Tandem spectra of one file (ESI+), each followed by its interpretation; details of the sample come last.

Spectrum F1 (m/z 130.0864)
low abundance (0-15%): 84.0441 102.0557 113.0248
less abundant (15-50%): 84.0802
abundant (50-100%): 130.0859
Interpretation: Peaks explained: 102.0557 C4H8NO2+, 84.0802 C5H10N+, 84.0441 C4H6NO+. [M+H]+ of C6H11NO2; best candidate, uncertain: Pipecolic acid, O=C(O)C1CCCCN1. Class: Carboxylic acids and derivatives. tR 0.3 min.
Chance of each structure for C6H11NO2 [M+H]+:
  Pipecolic acid, O=C(O)C1CCCCN1, p=0.68
  something else, p=0.32

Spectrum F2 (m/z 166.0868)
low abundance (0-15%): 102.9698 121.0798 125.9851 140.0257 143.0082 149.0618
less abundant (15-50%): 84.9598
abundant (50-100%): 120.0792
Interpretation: Phenylalanine, NC(Cc1ccccc1)C(=O)O; C9H11NO2, [M+H]+. No standard was run. Class: Carboxylic acids and derivatives. A better scan would help confirm this. tR 0.8 min.
Chance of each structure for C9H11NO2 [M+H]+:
  Phenylalanine, NC(Cc1ccccc1)C(=O)O, p=0.91
  something else, p=0.09

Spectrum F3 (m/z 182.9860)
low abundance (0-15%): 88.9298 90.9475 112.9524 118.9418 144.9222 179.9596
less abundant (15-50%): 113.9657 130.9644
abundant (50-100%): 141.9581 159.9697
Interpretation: Likely inorganic or metal-containing ion. tR 0.8 min.

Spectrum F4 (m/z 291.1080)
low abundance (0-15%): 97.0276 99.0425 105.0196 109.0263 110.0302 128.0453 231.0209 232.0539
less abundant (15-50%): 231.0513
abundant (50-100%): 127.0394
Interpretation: Tentative composition C12H19O8+. A better scan would help confirm this. tR 1.4 min.

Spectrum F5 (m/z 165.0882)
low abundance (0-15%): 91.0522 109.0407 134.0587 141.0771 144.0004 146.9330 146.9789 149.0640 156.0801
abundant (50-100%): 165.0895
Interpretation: Tentative composition C8H14NaO2+. This ion alone may not settle the call. tR 1.7 min.

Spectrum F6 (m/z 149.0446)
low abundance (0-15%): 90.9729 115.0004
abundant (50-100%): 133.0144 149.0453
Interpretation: Tentative composition C5H9O5+. A better scan would help confirm this. tR 2.4 min.

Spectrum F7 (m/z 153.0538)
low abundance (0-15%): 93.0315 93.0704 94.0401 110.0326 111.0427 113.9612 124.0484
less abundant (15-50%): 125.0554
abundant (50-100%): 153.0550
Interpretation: Likely formula C8H8O3 ([M+H]+, ion C8H9O3+). tR 1.9 min.

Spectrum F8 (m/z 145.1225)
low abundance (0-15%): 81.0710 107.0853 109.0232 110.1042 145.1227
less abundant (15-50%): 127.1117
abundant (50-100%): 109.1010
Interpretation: Fragments: 127.1117 C8H15O+, 109.1010 C8H13+. Likely formula C8H16O2 ([M+H]+, ion C8H17O2+). tR 2.2 min.
Chance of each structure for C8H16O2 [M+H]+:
  Tetrahydro-2,5-dimethyl-2H-pyranmethanol, CC1CCC(C)(CO)OC1, p=0.13
  something else, p=0.87

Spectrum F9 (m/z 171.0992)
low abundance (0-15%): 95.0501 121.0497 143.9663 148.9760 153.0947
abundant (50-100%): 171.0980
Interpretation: Ion formula C7H16NaO3+; adduct and structure open. This ion alone may not settle the call. tR 1.6 min.

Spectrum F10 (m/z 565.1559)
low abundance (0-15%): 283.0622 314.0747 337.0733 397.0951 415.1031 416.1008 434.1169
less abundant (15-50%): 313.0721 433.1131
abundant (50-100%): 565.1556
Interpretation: [M+H]+ of C26H28O14; a weak lead is O=c1cc(-c2ccc(O)cc2)oc2c(C3OC(CO)C(O)C(O)C3OC3OC(CO)C(O)C3O)c(O)cc(O)c12 or something close to it. tR 2.3 min.
Chance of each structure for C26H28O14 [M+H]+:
  Isovitexin 2''-O-arabinoside, O=c1cc(-c2ccc(O)cc2)oc2cc(O)c(C3OC(CO)C(O)C(O)C3OC3OCC(O)C(O)C3O)c(O)c12, p=0.10
  O=c1cc(-c2ccc(O)cc2)oc2c(C3OC(CO)C(O)C(O)C3OC3OCC(O)C(O)C3O)c(O)cc(O)c12, p=0.06
  O=c1cc(-c2ccc(O)cc2)oc2c(C3OC(CO)C(O)C(O)C3OC3OC(CO)C(O)C3O)c(O)cc(O)c12, p=0.04
  something else, p=0.80

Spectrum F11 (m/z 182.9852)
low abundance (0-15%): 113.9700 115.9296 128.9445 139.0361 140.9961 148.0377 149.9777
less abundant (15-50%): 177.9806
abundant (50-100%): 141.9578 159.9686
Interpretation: Likely inorganic or metal-containing ion. A better scan would help confirm this. tR 0.6 min.

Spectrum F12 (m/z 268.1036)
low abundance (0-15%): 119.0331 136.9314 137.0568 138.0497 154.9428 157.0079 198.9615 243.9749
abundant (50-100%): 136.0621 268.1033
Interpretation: Peaks explained: 136.0621 C5H6N5+, 119.0331 C4H7O4+. [M+H]+ of C10H13N5O4, probably Adenosine, Nc1ncnc2c1ncn2C1OC(CO)C(O)C1O. tR 0.4 min.
Chance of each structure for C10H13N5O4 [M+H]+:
  Adenosine, Nc1ncnc2c1ncn2C1OC(CO)C(O)C1O, p=0.75
  something else, p=0.25

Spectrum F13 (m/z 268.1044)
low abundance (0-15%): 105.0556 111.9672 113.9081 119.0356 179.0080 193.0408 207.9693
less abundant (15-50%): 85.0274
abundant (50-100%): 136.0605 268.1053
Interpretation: [M+H]+ of C10H13N5O4, probably Adenosine, Nc1ncnc2c1ncn2C1OC(CO)C(O)C1O. tR 0.5 min.
Chance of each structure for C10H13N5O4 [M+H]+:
  Adenosine, Nc1ncnc2c1ncn2C1OC(CO)C(O)C1O, p=0.79
  something else, p=0.21

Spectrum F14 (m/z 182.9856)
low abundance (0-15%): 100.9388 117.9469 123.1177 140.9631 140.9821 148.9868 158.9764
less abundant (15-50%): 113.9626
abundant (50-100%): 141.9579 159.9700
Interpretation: Likely inorganic or metal-containing ion. tR 0.6 min.

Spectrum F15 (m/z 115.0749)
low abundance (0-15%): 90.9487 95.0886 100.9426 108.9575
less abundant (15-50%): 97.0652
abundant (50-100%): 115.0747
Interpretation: Ion formula C6H11O2+; adduct and structure open. A better scan would help confirm this. tR 1.5 min.

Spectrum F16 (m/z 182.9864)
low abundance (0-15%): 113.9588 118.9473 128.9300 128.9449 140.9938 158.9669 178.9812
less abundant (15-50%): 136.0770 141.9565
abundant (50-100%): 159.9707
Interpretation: Likely inorganic or metal-containing ion. A better scan would help confirm this. tR 0.4 min.

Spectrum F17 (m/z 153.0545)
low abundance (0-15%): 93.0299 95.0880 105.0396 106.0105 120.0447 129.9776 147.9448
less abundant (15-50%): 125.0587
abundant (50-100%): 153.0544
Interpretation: [M+H]+ of C8H8O3; best candidate, uncertain: Vanillin, COc1cc(C=O)ccc1O. tR 2.0 min.

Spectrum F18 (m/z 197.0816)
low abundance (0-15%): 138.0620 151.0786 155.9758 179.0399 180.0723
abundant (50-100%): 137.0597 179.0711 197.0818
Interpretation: Likely formula C10H12O4 ([M+H]+, ion C10H13O4+). A better scan would help confirm this. tR 2.0 min.
Chance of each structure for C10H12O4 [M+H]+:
  Xanthoxylin, COc1cc(O)c(C(C)=O)c(OC)c1, p=0.12
  4-acetyl-3,5-dihydroxy-6,6-dimethylcyclohexa-2,4-dien-1-one, CC(=O)C1=C(O)C(C)(C)C(=O)C=C1O, p=0.05
  2-acetyl-2,3,4,5-tetrahydrooxonine-6,9-dione, CC(=O)C1CCCC(=O)C=CC(=O)O1, p=0.04
  something else, p=0.79

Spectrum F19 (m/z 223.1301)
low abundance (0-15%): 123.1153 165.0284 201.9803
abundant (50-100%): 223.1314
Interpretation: Tentative composition C11H20NaO3+. This ion alone may not settle the call. tR 2.4 min.

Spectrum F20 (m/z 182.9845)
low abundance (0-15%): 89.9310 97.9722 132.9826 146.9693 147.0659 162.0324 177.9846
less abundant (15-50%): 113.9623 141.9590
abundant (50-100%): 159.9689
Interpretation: Likely inorganic or metal-containing ion. tR 0.6 min.

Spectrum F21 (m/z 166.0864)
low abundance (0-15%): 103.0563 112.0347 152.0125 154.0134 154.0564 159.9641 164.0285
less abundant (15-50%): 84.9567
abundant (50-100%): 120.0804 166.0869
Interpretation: Likely formula C9H11NO2 ([M+H]+, ion C9H12NO2+). tR 0.8 min.

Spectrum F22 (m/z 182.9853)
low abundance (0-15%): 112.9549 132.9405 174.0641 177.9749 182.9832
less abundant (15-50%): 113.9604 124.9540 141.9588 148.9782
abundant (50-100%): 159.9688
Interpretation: Likely inorganic or metal-containing ion. tR 0.4 min.

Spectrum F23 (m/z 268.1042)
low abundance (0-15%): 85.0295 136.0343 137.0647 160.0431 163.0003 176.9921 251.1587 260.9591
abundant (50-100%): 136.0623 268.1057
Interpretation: Main product ions: 136.0623 C5H6N5+, 85.0295 C4H5O2+. [M+H]+ of C10H13N5O4; a weak lead is Adenosine, Nc1ncnc2c1ncn2C1OC(CO)C(O)C1O or something close to it. tR 0.5 min.
Chance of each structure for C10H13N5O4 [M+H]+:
  Adenosine, Nc1ncnc2c1ncn2C1OC(CO)C(O)C1O, p=0.31
  something else, p=0.69

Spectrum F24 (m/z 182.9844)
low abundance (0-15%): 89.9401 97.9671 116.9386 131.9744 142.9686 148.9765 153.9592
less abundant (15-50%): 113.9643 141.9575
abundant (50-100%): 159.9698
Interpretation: Likely inorganic or metal-containing ion. tR 1.1 min.

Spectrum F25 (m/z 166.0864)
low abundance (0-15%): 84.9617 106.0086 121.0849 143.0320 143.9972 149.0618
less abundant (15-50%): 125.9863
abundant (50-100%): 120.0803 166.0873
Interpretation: Phenylalanine, NC(Cc1ccccc1)C(=O)O; C9H11NO2, [M+H]+. No standard was run. A better scan would help confirm this. tR 0.8 min.
Chance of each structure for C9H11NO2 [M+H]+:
  Phenylalanine, NC(Cc1ccccc1)C(=O)O, p=0.90
  something else, p=0.10

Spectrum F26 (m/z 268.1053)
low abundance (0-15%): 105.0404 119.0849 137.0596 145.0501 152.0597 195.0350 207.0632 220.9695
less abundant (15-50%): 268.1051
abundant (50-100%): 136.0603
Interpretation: Likely formula C10H13N5O4 ([M+H]+, ion C10H14N5O4+). A better scan would help confirm this. tR 0.6 min.
Chance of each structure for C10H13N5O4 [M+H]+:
  Adenosine, Nc1ncnc2c1ncn2C1OC(CO)C(O)C1O, p=0.10
  something else, p=0.90

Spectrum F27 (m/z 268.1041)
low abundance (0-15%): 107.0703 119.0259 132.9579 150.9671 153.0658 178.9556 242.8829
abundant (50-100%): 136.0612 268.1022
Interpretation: Tentative composition C10H14N5O4+. tR 0.3 min.
Chance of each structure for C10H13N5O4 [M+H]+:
  2-(6-aminopurin-9-yl)-5-methoxyoxolane-3,4-diol, COC1OC(n2cnc3c(N)ncnc32)C(O)C1O, p=0.11
  Adenosine, Nc1ncnc2c1ncn2C1OC(CO)C(O)C1O, p=0.05
  2-(hydroxymethyl)-5-(2-imino-1H-purin-9-yl)oxolane-3,4-diol, N=c1nc2c(c[nH]1)ncn2C1OC(CO)C(O)C1O, p=0.03
  something else, p=0.81

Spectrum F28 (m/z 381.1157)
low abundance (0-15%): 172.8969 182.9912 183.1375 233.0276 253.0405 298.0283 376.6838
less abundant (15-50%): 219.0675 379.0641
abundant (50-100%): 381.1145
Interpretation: Tentative composition C16H22NaO9+. A better scan would help confirm this. tR 2.0 min.

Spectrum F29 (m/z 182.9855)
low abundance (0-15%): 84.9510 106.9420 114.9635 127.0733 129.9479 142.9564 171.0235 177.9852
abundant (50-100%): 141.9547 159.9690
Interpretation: Likely inorganic or metal-containing ion. tR 0.6 min.

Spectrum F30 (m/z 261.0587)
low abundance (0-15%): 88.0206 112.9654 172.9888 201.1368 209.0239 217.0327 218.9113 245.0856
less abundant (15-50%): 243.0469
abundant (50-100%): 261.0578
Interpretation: Tentative composition C8H14NaO8+. A better scan would help confirm this. tR 0.4 min.

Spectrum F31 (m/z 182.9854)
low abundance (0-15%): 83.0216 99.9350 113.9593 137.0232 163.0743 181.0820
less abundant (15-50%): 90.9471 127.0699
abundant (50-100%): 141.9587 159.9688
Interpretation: Likely inorganic or metal-containing ion. A better scan would help confirm this. tR 1.1 min.

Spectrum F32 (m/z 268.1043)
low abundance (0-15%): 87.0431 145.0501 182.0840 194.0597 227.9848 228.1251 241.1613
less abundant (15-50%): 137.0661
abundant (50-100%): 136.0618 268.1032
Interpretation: [M+H]+ of C10H13N5O4, probably Adenosine, Nc1ncnc2c1ncn2C1OC(CO)C(O)C1O. tR 0.5 min.
Chance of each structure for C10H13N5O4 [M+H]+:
  Adenosine, Nc1ncnc2c1ncn2C1OC(CO)C(O)C1O, p=0.78
  something else, p=0.22

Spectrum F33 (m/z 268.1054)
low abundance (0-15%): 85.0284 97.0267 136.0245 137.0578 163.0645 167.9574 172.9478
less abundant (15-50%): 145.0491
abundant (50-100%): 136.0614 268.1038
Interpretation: [M+H]+ of C10H13N5O4; a weak lead is Adenosine, Nc1ncnc2c1ncn2C1OC(CO)C(O)C1O or something close to it. tR 0.6 min.
Chance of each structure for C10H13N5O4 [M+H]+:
  Adenosine, Nc1ncnc2c1ncn2C1OC(CO)C(O)C1O, p=0.16
  2-(hydroxymethyl)-5-(2-imino-1H-purin-9-yl)oxolane-3,4-diol, N=c1nc2c(c[nH]1)ncn2C1OC(CO)C(O)C1O, p=0.03
  something else, p=0.81

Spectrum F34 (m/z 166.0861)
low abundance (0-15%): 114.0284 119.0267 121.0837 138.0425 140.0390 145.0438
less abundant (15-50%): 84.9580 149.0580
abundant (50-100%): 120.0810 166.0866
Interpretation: Phenylalanine, NC(Cc1ccccc1)C(=O)O; C9H11NO2, [M+H]+. No standard was run. Class: Carboxylic acids and derivatives. A better scan would help confirm this. tR 0.7 min.
Chance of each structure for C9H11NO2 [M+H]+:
  Phenylalanine, NC(Cc1ccccc1)C(=O)O, p=0.92
  something else, p=0.08

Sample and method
Source: Citrus medica
Instrument: maXis 4G
Run details: material: leaf; strain: Citron; extract: ethanol
Study: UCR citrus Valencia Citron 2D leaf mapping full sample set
